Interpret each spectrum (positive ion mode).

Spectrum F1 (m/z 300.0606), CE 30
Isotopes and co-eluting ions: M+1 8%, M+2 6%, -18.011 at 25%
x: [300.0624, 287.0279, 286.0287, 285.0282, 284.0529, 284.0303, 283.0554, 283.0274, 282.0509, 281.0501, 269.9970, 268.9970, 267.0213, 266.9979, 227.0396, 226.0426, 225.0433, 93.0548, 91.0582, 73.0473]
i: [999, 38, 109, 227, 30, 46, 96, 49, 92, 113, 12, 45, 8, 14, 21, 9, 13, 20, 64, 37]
Precursor loses H2O to 282.0509. tR 0.5 min.

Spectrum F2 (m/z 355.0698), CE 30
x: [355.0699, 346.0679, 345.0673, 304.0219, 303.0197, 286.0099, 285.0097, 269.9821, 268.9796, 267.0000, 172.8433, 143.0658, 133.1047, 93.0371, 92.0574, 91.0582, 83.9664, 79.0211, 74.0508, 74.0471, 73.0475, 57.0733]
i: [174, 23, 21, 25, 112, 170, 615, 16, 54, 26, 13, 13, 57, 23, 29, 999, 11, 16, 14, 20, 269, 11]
Reads as siloxane background ion. tR 0.5 min.

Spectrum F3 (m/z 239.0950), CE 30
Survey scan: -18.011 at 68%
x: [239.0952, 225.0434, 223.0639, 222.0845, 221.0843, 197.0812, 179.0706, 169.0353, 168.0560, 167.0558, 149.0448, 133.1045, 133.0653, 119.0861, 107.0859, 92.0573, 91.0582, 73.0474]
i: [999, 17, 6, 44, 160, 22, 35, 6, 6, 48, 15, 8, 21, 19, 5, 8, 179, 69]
Reads as siloxane background ion. tR 0.7 min.

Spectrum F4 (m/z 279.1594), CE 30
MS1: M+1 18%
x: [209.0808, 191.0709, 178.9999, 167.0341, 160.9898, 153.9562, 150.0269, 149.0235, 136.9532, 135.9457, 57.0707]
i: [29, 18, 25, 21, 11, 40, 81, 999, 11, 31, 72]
ion: [null, null, null, null, null, null, null, "C8H5O3+", null, null, "C4H9+"]
[M+H]+ of C16H22O4; a weak lead is Dibutyl phthalate, CCCCOC(=O)c1ccccc1C(=O)OCCCC or something close to it. Likely class: Benzene and substituted derivatives. tR 2.6 min.
Ranked candidates for C16H22O4 [M+H]+: 0.55 Dibutyl phthalate, CCCCOC(=O)c1ccccc1C(=O)OCCCC; 0.11 Diisobutyl phthalate, CC(C)COC(=O)c1ccccc1C(=O)OCC(C)C; 0.34 something else

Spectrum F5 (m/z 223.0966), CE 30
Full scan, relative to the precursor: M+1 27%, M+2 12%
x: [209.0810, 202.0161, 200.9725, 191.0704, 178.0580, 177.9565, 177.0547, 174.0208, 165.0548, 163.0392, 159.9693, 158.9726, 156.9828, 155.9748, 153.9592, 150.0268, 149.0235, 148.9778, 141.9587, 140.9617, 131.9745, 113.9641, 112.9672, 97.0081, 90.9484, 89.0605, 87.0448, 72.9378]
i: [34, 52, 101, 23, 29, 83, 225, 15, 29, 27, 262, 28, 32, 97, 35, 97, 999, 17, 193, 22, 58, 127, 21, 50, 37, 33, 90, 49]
ion: [null, null, null, null, null, null, "C10H9O3+", null, null, null, null, null, null, null, null, null, "C8H5O3+", null, null, null, null, null, null, null, null, null, "C4H7O2+", null]
Likely Diethyl phthalate, CCOC(=O)c1ccccc1C(=O)OCC or a close isomer (C12H14O4, [M+H]+). tR 2.6 min.
Ranked candidates for C12H14O4 [M+H]+: 0.46 Diethyl phthalate, CCOC(=O)c1ccccc1C(=O)OCC; 0.54 something else

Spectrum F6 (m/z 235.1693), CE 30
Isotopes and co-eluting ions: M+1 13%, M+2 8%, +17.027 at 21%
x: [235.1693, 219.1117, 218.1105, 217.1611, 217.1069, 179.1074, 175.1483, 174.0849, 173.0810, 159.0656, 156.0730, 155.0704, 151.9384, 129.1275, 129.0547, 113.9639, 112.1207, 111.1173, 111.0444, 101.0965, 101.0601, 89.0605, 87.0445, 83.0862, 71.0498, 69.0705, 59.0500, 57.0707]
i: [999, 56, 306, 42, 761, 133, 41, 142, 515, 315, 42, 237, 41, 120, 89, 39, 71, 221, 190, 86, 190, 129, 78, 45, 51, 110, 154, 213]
Best ion formula, uncertain: C15H23O2+. This spectrum alone may not be enough to confirm it. tR 2.6 min.

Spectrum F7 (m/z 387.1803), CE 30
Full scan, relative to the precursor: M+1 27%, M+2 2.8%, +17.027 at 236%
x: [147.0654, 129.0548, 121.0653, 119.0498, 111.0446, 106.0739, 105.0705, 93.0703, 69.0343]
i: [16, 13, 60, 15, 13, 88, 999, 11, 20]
ion: [null, null, "C8H9O+", null, null, null, "C8H9+", null, null]
Tentatively Cc1ccc(C2OC3COC(c4ccc(C)cc4)OC3C(C(O)CO)O2)cc1 (C22H26O6, [M+H]+). tR 2.7 min.
Ranked candidates for C22H26O6 [M+H]+: 0.51 Cc1ccc(C2OC3COC(c4ccc(C)cc4)OC3C(C(O)CO)O2)cc1; 0.05 Cc1ccc(C2OCC(C3OC(c4ccc(C)cc4)OC3C(O)CO)O2)cc1; 0.04 Cc1ccc(C2OCC(C(O)C(O)C3COC(c4ccc(C)cc4)O3)O2)cc1; 0.40 something else

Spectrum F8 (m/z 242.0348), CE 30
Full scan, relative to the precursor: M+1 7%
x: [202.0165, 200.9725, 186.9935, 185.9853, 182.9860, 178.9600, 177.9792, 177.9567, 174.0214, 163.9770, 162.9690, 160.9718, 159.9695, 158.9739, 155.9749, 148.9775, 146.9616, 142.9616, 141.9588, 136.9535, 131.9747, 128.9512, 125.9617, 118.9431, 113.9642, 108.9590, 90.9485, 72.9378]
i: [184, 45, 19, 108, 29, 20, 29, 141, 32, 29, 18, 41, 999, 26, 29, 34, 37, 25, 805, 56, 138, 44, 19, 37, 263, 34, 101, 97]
Reads as inorganic or metal-containing ion. tR 2.7 min.

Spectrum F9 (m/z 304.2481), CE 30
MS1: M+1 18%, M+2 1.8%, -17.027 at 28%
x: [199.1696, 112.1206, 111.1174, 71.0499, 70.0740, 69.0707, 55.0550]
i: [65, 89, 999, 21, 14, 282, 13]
ion: ["C12H23O2+", null, "C8H15+", null, null, "C5H9+", null]
Likely 2,2,4-Trimethyl-1,3-pentadienol diisobutyrate, CC(C)C(=O)OCC(C)(C)C(OC(=O)C(C)C)C(C)C (C16H30O4, [M+NH4]+). tR 2.7 min.
Ranked candidates for C16H30O4 [M+NH4]+: 0.87 2,2,4-Trimethyl-1,3-pentadienol diisobutyrate, CC(C)C(=O)OCC(C)(C)C(OC(=O)C(C)C)C(C)C; 0.04 (3-butanoyloxy-2,2,4-trimethylpentyl) butanoate, CCCC(=O)OCC(C)(C)C(OC(=O)CCC)C(C)C; 0.09 something else

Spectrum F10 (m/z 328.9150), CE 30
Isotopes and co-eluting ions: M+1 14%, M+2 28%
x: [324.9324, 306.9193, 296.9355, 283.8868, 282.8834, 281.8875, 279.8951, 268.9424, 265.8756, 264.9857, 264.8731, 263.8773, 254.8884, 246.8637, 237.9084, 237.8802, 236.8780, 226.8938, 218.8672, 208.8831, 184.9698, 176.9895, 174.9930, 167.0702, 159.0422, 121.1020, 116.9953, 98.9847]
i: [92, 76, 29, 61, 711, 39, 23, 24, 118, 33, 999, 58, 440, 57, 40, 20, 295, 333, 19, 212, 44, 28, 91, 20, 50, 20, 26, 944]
Reads as inorganic or metal-containing ion. tR 2.7 min.

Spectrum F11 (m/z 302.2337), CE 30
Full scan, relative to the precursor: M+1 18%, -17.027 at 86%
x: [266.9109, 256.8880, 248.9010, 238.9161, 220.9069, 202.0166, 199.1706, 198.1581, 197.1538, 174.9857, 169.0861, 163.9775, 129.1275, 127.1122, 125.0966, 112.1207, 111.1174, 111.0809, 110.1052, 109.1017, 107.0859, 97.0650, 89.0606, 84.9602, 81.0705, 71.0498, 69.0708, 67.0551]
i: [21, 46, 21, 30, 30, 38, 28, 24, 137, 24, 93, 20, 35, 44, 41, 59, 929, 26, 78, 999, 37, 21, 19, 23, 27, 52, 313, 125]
ion: [null, null, null, null, null, null, null, null, "C12H21O2+", null, null, null, null, "C8H15O+", "C8H13O+", null, "C8H15+", null, null, "C8H13+", null, null, null, null, null, "C4H7O+", "C5H9+", "C5H7+"]
Best ion formula, uncertain: C16H32NO4+. tR 2.7 min.
Ranked candidates for C16H28O4 [M+NH4]+: 0.06 CC(C)C(=O)OC1C(C)(C)C(OC(=O)C(C)C)C1(C)C; 0.04 (3-butanoyloxy-2,2,4,4-tetramethylcyclobutyl) butanoate, CCCC(=O)OC1C(C)(C)C(OC(=O)CCC)C1(C)C; 0.90 something else

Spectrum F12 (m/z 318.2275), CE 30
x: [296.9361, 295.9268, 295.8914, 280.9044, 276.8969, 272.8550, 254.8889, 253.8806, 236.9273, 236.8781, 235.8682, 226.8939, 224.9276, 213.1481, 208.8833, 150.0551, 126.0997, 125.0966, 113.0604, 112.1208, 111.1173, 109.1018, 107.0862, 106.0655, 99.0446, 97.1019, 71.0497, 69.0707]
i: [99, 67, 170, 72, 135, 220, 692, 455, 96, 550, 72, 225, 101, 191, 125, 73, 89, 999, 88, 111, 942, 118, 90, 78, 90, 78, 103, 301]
Likely formula C16H28O5 ([M+NH4]+, ion C16H32NO5+). Much of the strong signal is not assigned to this ion. The spectrum may be mixed. tR 2.8 min.

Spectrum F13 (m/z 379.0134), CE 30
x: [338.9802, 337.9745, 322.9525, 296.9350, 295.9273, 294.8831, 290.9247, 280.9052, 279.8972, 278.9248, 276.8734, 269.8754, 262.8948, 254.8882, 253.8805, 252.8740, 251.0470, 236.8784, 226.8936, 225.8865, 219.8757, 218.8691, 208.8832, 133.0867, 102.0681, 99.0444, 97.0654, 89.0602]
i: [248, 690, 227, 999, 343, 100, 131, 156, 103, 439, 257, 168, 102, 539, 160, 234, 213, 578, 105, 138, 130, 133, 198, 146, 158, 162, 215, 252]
Reads as inorganic or metal-containing ion. tR 2.8 min.

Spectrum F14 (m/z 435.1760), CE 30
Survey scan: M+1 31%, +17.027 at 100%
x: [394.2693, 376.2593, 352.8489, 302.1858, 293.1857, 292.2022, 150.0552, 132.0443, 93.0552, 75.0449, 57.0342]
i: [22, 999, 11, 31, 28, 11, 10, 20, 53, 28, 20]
Best ion formula, uncertain: C21H27N2O8+. Another ion of the same compound would help confirm this. Much of the strong signal is not assigned to this ion. tR 2.8 min.

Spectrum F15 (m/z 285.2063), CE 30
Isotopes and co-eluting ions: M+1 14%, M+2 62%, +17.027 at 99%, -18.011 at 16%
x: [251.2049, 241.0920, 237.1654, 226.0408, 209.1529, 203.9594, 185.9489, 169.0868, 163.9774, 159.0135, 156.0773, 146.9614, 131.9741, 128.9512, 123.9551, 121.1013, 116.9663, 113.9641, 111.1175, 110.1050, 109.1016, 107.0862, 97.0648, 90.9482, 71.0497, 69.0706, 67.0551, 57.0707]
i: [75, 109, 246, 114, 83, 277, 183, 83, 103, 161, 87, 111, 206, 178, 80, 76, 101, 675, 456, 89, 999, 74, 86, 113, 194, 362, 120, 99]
Best ion formula, uncertain: C16H29O4+. This spectrum alone may not be enough to confirm it. Much of the strong signal is not assigned to this ion. tR 2.8 min.

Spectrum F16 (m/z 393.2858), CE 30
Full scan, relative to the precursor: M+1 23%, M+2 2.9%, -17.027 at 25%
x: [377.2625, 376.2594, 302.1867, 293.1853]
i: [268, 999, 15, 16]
ion: [null, "C21H34N3O3+", null, null]
Tentatively CC(C)(C)C(=O)Nc1cc(NC(=O)C(C)(C)C)cc(NC(=O)C(C)(C)C)c1 (C21H33N3O3, [M+NH4]+). Likely class: Benzene and substituted derivatives. tR 2.8 min.
Ranked candidates for C21H33N3O3 [M+NH4]+: 0.65 CC(C)(C)C(=O)Nc1cc(NC(=O)C(C)(C)C)cc(NC(=O)C(C)(C)C)c1; 0.05 N-[3,5-bis(2-methylbutanoylamino)phenyl]-2-methylbutanamide, CCC(C)C(=O)Nc1cc(NC(=O)C(C)CC)cc(NC(=O)C(C)CC)c1; 0.30 something else

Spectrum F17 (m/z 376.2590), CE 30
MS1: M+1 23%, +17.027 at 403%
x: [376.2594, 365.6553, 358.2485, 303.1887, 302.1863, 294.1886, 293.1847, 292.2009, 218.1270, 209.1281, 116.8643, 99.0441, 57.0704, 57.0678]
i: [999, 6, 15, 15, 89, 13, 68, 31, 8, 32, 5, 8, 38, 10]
ion: ["C21H34N3O3+ (precursor)", null, null, null, "C17H24N3O2+", null, null, null, null, "C11H17N2O2+", null, "C5H7O2+", "C4H9+", null]
Tentatively CC(C)(C)C(=O)Nc1cc(NC(=O)C(C)(C)C)cc(NC(=O)C(C)(C)C)c1 (C21H33N3O3, [M+H]+). Another ion of the same compound would help confirm this. tR 2.8 min.

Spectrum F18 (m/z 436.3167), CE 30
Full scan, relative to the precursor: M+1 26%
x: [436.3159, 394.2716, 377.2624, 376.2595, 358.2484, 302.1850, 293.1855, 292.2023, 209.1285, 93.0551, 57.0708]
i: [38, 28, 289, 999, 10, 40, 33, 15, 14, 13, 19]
Ranked ion formulas (unconfirmed): C24H42N3O4+ (57% of fragment height). The first would be C24H41N3O4 as [M+H]+. tR 2.8 min.

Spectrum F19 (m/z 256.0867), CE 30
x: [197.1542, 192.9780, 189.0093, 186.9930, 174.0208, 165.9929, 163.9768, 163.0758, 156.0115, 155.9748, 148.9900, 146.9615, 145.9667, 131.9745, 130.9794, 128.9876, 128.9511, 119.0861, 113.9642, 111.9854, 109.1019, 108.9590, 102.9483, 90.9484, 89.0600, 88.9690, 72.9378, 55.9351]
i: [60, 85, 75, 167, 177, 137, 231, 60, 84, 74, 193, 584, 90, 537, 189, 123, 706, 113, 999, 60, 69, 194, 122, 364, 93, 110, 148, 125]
Likely iron adduct ion: FeC10H20N2O2+. tR 2.8 min.

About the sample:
Study organism: Reticulitermes speratus
Instrument: Q Exactive
This injection: organism: Reticulitermes speratus; tissue: Queen food; isolate: QF_MT552
